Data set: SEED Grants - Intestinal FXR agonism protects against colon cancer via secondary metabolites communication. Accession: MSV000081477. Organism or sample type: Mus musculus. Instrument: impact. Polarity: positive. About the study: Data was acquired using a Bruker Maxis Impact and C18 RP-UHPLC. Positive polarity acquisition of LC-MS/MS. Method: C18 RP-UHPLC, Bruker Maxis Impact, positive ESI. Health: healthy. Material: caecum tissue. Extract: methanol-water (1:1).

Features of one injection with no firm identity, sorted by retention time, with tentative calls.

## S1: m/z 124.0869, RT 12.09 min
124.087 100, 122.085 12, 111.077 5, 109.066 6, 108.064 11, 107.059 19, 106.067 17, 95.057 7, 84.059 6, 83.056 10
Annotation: Composition C6H10N3+; not identified further. A better scan would help confirm this.

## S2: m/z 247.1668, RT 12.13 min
219.114 6, 189.109 16, 188.128 7, 187.099 6, 177.118 7, 175.128 6, 165.115 17, 162.104 9, 161.091 6, 148.087 46 <C8H10N3+ (loss of C4H9N3)>, 146.079 6, 124.086 100 <C6H10N3+ (loss of C6H9N3)>, 107.060 12 <C6H7N2+ (loss of C6H12N4)>, 95.063 6
Annotation: Composition C12H19N6+; not identified further. A better scan would help confirm this. Confidence 0.97.

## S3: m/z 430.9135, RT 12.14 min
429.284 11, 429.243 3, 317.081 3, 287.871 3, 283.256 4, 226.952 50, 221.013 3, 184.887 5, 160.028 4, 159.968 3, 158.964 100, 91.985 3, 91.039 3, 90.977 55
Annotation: Likely salt cluster ion: C6H6O12Na7+. Confidence 0.84.

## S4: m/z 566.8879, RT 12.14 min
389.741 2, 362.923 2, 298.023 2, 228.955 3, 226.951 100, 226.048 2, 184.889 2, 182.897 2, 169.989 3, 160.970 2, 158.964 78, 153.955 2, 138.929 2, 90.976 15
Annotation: Reads as inorganic or metal-containing ion. Confidence 0.80.

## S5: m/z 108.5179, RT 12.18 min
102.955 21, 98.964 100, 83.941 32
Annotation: Reads as inorganic or metal-containing ion. Confidence 0.80.

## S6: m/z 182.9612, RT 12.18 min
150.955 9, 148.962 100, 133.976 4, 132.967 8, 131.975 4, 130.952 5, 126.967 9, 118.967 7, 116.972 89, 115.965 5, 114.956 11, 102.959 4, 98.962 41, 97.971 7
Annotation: Reads as inorganic or metal-containing ion. Confidence 0.80.

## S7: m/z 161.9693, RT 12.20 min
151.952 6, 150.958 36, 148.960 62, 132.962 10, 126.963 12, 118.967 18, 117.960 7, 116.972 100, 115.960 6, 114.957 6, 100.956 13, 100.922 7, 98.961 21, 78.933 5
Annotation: Reads as inorganic or metal-containing ion. Confidence 0.80.

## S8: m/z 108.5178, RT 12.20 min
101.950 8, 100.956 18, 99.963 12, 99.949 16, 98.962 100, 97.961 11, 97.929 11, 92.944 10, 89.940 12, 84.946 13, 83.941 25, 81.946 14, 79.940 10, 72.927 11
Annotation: Reads as inorganic or metal-containing ion. A better scan would help confirm this. Confidence 0.78.
